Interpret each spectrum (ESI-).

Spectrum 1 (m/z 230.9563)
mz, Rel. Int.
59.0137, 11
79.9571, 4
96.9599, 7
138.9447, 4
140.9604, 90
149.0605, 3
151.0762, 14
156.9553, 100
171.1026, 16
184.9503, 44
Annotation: Likely inorganic or metal-containing ion. This scan alone may not settle the call. (p = 0.78). CE 40.

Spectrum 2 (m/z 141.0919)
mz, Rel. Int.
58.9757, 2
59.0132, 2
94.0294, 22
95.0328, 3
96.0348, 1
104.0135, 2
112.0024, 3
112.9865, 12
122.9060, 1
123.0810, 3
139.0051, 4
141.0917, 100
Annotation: Tentative composition C8H13O2-. CE 20.

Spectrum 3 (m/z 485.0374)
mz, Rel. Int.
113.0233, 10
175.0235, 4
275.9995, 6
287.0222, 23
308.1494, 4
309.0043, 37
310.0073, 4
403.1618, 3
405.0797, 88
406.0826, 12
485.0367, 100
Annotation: Losses from the precursor: SO3 to 405.0797, C6H8O6 to 309.0043. CE 25.

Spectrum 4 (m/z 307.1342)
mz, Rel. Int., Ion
124.0073, 100, C2H6NO3S-
149.0607, 3, 
307.1336, 62, C12H23N2O5S- (precursor)
Annotation: C12H23N2O5S-; most likely C12H24N2O5S as [M-H]-. No structure assigned. (p = 0.80). CE 30.
Possible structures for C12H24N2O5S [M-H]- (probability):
11% 2-[[2-(octanoylamino)acetyl]amino]ethanesulfonic acid, CCCCCCCC(=O)NCC(=O)NCCS(=O)(=O)O (in silico)
3% NC(=O)CCCCCCCCC(=O)NCCS(=O)(=O)O (in silico)
86% other

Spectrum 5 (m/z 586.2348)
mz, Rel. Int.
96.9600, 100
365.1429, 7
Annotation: Candidate ion formulas, none certain: C27H40NO11S- 0.09. CE 40.

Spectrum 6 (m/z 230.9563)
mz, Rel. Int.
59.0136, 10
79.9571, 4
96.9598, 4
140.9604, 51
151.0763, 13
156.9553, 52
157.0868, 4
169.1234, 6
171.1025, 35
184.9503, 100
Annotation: Likely inorganic or metal-containing ion. This scan alone may not settle the call. (p = 0.78). CE 30.

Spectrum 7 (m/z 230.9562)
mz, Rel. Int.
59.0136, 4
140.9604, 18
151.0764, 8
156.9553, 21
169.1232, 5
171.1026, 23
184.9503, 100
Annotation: Likely inorganic or metal-containing ion. This scan alone may not settle the call. (p = 0.78). CE 25.

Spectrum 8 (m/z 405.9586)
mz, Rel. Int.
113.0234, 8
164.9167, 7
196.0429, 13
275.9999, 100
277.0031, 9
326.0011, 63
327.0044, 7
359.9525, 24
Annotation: Losses from the precursor: CH2O2 to 359.9525, SO3 to 326.0011. CE 20.

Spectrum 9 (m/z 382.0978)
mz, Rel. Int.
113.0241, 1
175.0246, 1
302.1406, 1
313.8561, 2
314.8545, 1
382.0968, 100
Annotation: Ion formula C17H20NO7S-; adduct and structure open. This scan alone may not settle the call. CE 10.

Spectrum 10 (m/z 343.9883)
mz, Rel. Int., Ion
276.0004, 100, C9H10NO5S2- (CHNaO2 lost)
277.0035, 9, 
297.9823, 14, C9H9NNaO5S2- (CH2O2 lost)
Annotation: Tentative composition C10H11NNaO7S2-. Another ion of the same compound would help confirm this. (p = 0.86). CE 10.

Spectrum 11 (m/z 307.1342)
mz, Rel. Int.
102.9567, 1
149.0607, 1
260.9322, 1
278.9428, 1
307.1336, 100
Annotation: C20H19O3-; most likely C20H20O3 as [M-H]-. No structure assigned. CE 10.

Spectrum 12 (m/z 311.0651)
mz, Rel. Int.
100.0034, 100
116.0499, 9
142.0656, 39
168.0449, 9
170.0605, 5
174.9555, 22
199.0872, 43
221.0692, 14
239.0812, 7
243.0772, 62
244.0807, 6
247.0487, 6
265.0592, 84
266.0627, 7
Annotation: Losses from the precursor: CH2O2 to 265.0592. By mass alone: 100.0034 C3H2NO3-. CE 25.

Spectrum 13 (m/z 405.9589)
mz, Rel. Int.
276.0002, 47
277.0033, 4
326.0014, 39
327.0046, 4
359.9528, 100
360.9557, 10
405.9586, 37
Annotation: Losses from the precursor: CH2O2 to 359.9528, SO3 to 326.0014. Candidate ion formulas, none certain: C11H9N3O8PS2- 0.09. CE 10.

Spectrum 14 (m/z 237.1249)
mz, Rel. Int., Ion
66.0348, 6, C4H4N-
79.9572, 3, 
193.0870, 2, C11H13O3- (CH4N2 lost)
195.1139, 56, C10H15N2O2- (C2H2O lost)
237.1246, 100, C12H17N2O3- (precursor)
Annotation: C12H17N2O3-; most likely C12H18N2O3 as [M-H]-. No structure assigned. Class: Carboxylic acids and derivatives. (p = 0.86). CE 15.
Possible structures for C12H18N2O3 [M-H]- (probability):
18% CC(=O)NC(CCCCn1cccc1)C(=O)O (in silico)
82% other

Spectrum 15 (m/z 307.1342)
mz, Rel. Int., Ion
124.0073, 49, C2H6NO3S-
149.0607, 4, C9H9O2-
307.1336, 100, C12H23N2O5S- (precursor)
Annotation: C12H23N2O5S-; most likely C12H24N2O5S as [M-H]-. No structure assigned. (p = 0.82). CE 25.
Possible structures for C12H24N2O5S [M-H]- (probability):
11% 2-[[2-(octanoylamino)acetyl]amino]ethanesulfonic acid, CCCCCCCC(=O)NCC(=O)NCCS(=O)(=O)O (in silico)
3% NC(=O)CCCCCCCCC(=O)NCCS(=O)(=O)O (in silico)
86% other

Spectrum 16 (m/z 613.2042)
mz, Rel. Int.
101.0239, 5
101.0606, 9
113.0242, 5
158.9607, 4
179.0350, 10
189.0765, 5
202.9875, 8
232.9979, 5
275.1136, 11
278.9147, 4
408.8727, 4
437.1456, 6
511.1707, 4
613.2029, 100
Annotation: By mass alone: 113.0242 C5H5O3-. Commonly read as 113.0242 (hexuronic acid or hexose fragment), though other structures fit. CE 30.

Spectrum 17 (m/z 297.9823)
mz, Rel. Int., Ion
114.0552, 4, C5H8NO2-
180.0118, 33, C8H6NO2S-
195.0353, 100, C9H9NO2S-•
196.0385, 7, 
219.0657, 6, 
250.9866, 4, 
297.9823, 7, C9H9NNaO5S2- (precursor)
Annotation: Tentative composition C9H9NNaO5S2-. Another ion of the same compound would help confirm this. (p = 0.88). CE 30.

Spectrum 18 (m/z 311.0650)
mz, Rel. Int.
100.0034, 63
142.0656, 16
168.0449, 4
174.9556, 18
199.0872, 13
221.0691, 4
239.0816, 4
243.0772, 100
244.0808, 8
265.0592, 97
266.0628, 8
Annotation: Losses from the precursor: CH2O2 to 265.0592. By mass alone: 100.0034 C3H2NO3-. CE 20.

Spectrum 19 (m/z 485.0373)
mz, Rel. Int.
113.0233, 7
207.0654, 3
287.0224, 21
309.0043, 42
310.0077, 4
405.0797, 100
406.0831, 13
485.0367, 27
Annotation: Losses from the precursor: SO3 to 405.0797, C6H8O6 to 309.0043. CE 30.

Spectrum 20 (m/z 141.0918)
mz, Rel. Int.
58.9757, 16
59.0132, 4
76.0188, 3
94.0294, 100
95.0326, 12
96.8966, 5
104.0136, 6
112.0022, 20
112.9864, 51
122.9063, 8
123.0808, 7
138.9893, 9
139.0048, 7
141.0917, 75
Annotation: Tentative composition C8H13O2-. CE 30.

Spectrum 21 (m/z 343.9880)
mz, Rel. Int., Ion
75.0078, 4, 
113.0235, 4, 
195.0353, 3, 
196.0430, 100, C9H10NO2S-
197.0466, 8, 
276.0000, 34, 
Annotation: Tentative composition C10H11NNaO7S2-. Another ion of the same compound would help confirm this. (p = 0.89). CE 30.

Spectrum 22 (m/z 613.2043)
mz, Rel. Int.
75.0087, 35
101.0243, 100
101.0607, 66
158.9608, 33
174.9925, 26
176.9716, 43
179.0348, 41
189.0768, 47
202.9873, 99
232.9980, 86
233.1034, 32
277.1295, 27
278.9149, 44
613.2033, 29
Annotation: By mass alone: 101.0243 C4H5O3-, 75.0087 C2H3O3-. CE 40.

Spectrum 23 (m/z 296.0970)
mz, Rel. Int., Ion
166.9243, 5, 
167.0535, 100, C9H11OS-
217.0507, 4, C12H9O4- (C2H9NS lost)
217.0870, 4, C13H13O3- (CH5NOS lost)
Annotation: Tentative composition C14H18NO4S-. Class: Carboxylic acids and derivatives. (p = 0.69). CE 25.

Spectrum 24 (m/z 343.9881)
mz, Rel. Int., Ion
75.0079, 4, 
113.0236, 5, C5H5O3-
196.0431, 84, C9H10NO2S-
197.0467, 7, 
276.0001, 100, 
277.0034, 9, 
297.9821, 8, C9H9NNaO5S2- (CH2O2 lost)
Annotation: Tentative composition C10H11NNaO7S2-. Another ion of the same compound would help confirm this. (p = 0.89). CE 25.

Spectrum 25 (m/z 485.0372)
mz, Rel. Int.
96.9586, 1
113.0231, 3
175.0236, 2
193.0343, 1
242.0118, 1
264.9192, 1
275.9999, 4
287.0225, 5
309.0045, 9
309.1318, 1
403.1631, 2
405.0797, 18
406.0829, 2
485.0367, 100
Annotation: Losses from the precursor: SO3 to 405.0797, C6H8O6 to 309.0045. CE 20.

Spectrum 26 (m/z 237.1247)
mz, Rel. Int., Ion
66.0346, 19, C4H4N-
195.1137, 100, C10H15N2O2- (C2H2O lost)
237.1245, 52, C12H17N2O3- (precursor)
Annotation: C12H17N2O3-; most likely C12H18N2O3 as [M-H]-. No structure assigned. Class: Carboxylic acids and derivatives. (p = 0.81). CE 20.
Possible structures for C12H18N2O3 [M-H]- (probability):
20% CC(=O)NC(CCCCn1cccc1)C(=O)O (in silico)
80% other

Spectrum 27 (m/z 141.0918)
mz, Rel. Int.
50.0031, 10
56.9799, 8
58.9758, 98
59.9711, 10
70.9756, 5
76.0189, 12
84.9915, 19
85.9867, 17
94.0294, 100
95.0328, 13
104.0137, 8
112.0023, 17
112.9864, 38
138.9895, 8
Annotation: Tentative composition C8H13O2-. Much of the strong signal is not assigned to this ion. CE 50.

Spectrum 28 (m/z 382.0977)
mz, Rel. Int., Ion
113.0242, 1, C5H5O3-
175.0245, 1, C6H7O6-
193.0353, 1, C6H9O7-
302.1399, 5, C17H20NO4- (SO3 lost)
313.8558, 1, 
382.0967, 100, C17H20NO7S- (precursor)
Annotation: C17H20NO7S-; most likely C17H21NO7S as [M-H]-. No structure assigned. (p = 0.86). CE 15.

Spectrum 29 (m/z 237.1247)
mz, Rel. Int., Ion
66.0346, 1, C4H4N-
195.1138, 11, C10H15N2O2- (C2H2O lost)
237.1245, 100, C12H17N2O3- (precursor)
Annotation: C12H17N2O3-; most likely C12H18N2O3 as [M-H]-. No structure assigned. Class: Carboxylic acids and derivatives. (p = 0.81). CE 10.
Possible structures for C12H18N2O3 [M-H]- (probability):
20% CC(=O)NC(CCCCn1cccc1)C(=O)O (in silico)
80% other

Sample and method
Organism listed for the study: Homo sapiens
Data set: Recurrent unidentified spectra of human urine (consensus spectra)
